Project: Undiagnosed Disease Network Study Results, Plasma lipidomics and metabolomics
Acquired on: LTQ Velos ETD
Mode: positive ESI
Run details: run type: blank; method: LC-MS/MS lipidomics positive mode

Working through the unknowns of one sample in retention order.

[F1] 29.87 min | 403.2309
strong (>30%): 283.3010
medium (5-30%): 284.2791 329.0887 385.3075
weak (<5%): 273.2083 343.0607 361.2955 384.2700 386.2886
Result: Best ion formula, uncertain: C20H35O8+. This scan alone may not settle the call. Much of the strong signal is not assigned to this ion.

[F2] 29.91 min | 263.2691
strong (>30%): 132.1383 [C7H18NO+]
weak (<5%): 104.9922 146.1542
Result: Best ion formula, uncertain: C14H35N2O2+.

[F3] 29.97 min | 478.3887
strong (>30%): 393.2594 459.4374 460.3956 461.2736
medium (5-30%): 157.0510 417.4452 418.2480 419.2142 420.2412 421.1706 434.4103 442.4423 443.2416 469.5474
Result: Best ion formula, uncertain: C29H52NO4+. This scan alone may not settle the call. Much of the strong signal is not assigned to this ion.

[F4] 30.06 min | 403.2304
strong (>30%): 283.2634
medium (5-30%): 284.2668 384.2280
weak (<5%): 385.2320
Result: Candidate ion formulas, none certain: C24H35O3S+ (score 0.10, explains 51%).

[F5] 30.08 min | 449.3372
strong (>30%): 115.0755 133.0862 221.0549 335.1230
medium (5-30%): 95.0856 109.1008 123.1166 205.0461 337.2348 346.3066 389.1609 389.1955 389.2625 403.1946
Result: Best ion formula, uncertain: C26H45N2O4+.

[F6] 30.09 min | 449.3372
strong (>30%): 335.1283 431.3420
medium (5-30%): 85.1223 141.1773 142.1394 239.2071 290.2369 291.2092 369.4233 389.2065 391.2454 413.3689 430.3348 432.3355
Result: Best ion formula, uncertain: C26H45N2O4+. This scan alone may not settle the call. Much of the strong signal is not assigned to this ion.

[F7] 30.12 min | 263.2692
strong (>30%): 132.1384 [C7H18NO+]
weak (<5%): 104.9921 146.1543
Result: Best ion formula, uncertain: C14H35N2O2+.

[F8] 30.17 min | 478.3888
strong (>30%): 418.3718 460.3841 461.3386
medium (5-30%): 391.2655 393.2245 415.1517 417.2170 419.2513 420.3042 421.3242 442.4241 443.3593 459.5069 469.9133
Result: Best ion formula, uncertain: C29H52NO4+. Much of the strong signal is not assigned to this ion.

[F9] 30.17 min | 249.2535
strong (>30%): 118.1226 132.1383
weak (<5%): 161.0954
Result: Low-mass fragments fit 132.1383 C7H18NO+, 118.1226 C6H16NO+.

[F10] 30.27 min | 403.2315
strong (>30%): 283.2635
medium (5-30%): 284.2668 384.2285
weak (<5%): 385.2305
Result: Candidate ion formulas, none certain: C20H35O8+ (score 0.09, explains 52%).

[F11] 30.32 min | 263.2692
strong (>30%): 132.1383 [C7H18NO+]
weak (<5%): 104.9922 146.1539
Result: Best ion formula, uncertain: C14H35N2O2+.

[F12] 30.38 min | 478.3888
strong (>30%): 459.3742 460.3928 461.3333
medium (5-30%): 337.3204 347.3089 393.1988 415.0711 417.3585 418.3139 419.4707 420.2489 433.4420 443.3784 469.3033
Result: Best ion formula, uncertain: C29H52NO4+. This scan alone may not settle the call. Much of the strong signal is not assigned to this ion.

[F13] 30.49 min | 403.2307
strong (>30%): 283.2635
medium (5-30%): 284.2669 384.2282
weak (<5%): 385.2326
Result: Candidate ion formulas, none certain: C24H35O3S+ (score 0.09, explains 51%).

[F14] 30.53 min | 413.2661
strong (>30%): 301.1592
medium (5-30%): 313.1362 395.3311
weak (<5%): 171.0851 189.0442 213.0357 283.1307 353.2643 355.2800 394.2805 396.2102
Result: Best ion formula, uncertain: C24H38NaO4+. This scan alone may not settle the call. Much of the strong signal is not assigned to this ion.

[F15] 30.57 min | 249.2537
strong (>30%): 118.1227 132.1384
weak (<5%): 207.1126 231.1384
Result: Low-mass fragments fit 132.1384 C7H18NO+, 118.1227 C6H16NO+.

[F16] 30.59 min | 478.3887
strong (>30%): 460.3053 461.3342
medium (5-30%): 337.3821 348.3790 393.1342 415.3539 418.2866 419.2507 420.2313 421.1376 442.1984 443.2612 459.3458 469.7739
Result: Best ion formula, uncertain: C29H52NO4+. Much of the strong signal is not assigned to this ion.

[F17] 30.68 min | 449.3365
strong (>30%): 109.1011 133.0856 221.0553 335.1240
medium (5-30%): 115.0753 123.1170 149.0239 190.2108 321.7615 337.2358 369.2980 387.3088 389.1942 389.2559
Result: Best ion formula, uncertain: C26H45N2O4+. This scan alone may not settle the call.

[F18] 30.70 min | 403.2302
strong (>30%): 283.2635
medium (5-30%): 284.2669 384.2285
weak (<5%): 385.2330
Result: Candidate ion formulas, none certain: C24H35O3S+ (score 0.25, explains 51%).

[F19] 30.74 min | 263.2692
strong (>30%): 132.1383 [C7H18NO+]
weak (<5%): 104.9921
Result: Best ion formula, uncertain: C14H35N2O2+.

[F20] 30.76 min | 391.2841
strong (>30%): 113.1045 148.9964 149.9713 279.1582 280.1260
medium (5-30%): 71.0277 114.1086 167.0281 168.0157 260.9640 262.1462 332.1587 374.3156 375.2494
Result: Likely formula C24H38O4 ([M+H]+, ion C24H39O4+). Much of the strong signal is not assigned to this ion.

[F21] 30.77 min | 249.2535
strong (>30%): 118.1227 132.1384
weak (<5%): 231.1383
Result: Low-mass fragments fit 132.1384 C7H18NO+, 118.1227 C6H16NO+.

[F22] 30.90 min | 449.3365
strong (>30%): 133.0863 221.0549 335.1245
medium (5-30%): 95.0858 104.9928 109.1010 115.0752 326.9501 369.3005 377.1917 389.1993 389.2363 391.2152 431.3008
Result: Best ion formula, uncertain: C26H45N2O4+. This scan alone may not settle the call.

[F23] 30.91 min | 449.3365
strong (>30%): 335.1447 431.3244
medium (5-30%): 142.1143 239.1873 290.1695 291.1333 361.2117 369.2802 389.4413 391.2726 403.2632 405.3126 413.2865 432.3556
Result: Best ion formula, uncertain: C26H45N2O4+. This scan alone may not settle the call.

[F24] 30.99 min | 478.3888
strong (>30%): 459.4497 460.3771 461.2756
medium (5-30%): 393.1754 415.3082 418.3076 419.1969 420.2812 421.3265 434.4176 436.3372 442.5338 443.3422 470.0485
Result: Best ion formula, uncertain: C29H52NO4+.

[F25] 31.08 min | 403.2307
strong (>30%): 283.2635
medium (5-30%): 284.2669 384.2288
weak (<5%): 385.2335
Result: Candidate ion formulas, none certain: C24H35O3S+ (score 0.13, explains 51%).

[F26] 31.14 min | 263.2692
strong (>30%): 132.1384 [C7H18NO+]
weak (<5%): 104.9921 146.1538
Result: Best ion formula, uncertain: C14H35N2O2+.

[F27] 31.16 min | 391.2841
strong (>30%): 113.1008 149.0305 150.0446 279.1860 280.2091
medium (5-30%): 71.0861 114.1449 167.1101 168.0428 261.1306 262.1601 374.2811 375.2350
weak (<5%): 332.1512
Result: Best ion formula, uncertain: C24H39O4+. Much of the strong signal is not assigned to this ion.

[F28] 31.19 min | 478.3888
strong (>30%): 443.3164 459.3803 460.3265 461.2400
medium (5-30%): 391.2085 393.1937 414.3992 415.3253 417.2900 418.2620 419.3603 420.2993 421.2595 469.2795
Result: Best ion formula, uncertain: C29H52NO4+. This scan alone may not settle the call. Much of the strong signal is not assigned to this ion.

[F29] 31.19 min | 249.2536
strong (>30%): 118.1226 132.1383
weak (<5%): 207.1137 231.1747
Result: Low-mass fragments fit 132.1383 C7H18NO+, 118.1226 C6H16NO+.
